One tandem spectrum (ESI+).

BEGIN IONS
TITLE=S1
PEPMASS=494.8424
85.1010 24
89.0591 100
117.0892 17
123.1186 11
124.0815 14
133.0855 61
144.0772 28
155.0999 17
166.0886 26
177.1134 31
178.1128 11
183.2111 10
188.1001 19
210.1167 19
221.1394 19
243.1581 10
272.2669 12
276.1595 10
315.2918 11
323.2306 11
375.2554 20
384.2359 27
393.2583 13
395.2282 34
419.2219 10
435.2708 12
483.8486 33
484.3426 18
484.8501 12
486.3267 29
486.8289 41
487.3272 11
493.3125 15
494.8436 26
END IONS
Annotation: Fragments with one fitting formula: 133.0855 C6H13O3+, 89.0591 C4H9O2+, 85.1010 C6H13+. Possible markers: 133.0855 (polyethylene glycol unit), 89.0591 (polyethylene glycol unit). No formula scored well. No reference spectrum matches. Observed at 6.8 min.

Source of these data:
Species: Homo sapiens
MS platform: maXis
Study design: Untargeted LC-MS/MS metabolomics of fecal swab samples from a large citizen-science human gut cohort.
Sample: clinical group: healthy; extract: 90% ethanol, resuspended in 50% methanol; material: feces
Study: AmericanGut3K dataset
